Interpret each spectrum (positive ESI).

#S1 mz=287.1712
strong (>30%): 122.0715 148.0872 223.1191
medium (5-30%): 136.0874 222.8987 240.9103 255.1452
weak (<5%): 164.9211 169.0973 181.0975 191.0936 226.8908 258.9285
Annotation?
Tentative composition C12H23N4O4+.
Fragment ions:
- 122.0715: C6H8N3+
- 136.0874: C7H10N3+
- 148.0872: C8H10N3+
- 223.1191: C10H15N4O2+ (loss of C2H8O2)
- 255.1452: C11H19N4O3+ (loss of CH4O)

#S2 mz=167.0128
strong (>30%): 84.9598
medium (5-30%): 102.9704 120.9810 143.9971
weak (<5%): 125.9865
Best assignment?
Likely inorganic or metal-containing ion.

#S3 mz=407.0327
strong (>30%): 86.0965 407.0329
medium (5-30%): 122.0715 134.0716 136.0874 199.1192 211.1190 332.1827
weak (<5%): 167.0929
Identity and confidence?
Candidate ion formulas, none certain: C12H15N4O8S2+, score 0.81. If right, neutral C12H14N4O8S2, [M+H]+. Under C12H15N4O8S2+: assigned ions: 211.1190 C9H15N4O2+, 167.0929 C7H11N4O+, 136.0874 C7H10N3+, 134.0716 C7H8N3+, 122.0715 C6H8N3+. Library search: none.

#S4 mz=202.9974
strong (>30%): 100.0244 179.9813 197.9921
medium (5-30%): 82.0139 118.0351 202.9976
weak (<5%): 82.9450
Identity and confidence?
Reads as magnesium adduct ion (MgC4H7N2O4S+).

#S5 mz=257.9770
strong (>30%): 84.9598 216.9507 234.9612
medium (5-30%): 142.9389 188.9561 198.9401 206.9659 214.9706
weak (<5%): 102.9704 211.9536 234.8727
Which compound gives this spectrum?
Likely inorganic or metal-containing ion.

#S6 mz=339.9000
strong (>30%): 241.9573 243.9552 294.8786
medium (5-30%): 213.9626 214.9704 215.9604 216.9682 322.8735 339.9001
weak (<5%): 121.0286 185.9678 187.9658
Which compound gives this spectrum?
Likely inorganic or metal-containing ion.

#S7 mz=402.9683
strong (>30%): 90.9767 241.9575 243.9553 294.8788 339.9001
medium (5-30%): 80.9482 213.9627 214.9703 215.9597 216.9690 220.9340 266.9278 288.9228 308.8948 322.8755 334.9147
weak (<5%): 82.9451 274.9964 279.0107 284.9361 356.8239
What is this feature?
Likely inorganic or metal-containing ion.

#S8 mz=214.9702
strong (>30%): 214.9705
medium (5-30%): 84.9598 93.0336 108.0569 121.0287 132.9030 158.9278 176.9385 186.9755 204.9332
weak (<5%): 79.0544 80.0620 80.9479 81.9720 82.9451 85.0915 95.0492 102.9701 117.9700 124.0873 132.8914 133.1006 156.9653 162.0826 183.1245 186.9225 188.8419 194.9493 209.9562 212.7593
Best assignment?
Mass differences fit CO to 186.9755. No confident formula. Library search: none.

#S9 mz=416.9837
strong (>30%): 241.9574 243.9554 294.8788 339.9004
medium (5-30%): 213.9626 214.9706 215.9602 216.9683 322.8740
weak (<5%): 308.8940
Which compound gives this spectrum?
Likely inorganic or metal-containing ion.

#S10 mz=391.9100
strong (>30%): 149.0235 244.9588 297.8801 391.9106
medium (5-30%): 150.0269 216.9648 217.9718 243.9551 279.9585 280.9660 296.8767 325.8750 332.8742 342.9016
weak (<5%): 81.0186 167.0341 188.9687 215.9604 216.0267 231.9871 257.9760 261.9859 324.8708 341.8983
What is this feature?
Likely inorganic or metal-containing ion.

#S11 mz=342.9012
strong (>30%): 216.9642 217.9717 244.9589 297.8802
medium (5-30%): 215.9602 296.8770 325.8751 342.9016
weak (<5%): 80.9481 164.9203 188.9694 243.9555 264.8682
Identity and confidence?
Likely inorganic or metal-containing ion.

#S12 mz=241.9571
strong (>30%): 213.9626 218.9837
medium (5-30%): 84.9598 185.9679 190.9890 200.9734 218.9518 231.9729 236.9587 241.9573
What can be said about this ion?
Likely inorganic or metal-containing ion.

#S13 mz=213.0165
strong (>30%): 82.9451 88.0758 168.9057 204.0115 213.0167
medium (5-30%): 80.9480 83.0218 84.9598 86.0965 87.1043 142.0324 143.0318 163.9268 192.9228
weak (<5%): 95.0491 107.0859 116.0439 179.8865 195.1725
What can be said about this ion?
No confident formula. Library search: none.

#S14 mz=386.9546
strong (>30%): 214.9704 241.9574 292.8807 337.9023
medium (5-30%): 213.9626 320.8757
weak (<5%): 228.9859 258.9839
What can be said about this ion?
Likely inorganic or metal-containing ion.

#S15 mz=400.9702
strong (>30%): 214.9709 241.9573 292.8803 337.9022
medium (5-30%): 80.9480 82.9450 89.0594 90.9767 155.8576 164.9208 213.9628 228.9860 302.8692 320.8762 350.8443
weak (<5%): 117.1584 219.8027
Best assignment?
Likely inorganic or metal-containing ion.

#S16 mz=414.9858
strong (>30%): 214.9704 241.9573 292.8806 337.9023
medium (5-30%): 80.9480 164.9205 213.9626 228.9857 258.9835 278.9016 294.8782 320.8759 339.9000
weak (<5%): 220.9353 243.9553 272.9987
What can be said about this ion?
Likely inorganic or metal-containing ion.

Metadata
Instrument: Q Exactive
Preparation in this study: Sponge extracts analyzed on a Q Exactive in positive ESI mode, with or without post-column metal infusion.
This injection: material: sponge extract; method: positive mode, V/Ca/Mg infusion
Title: 06102022 QE pos-mode
MassIVE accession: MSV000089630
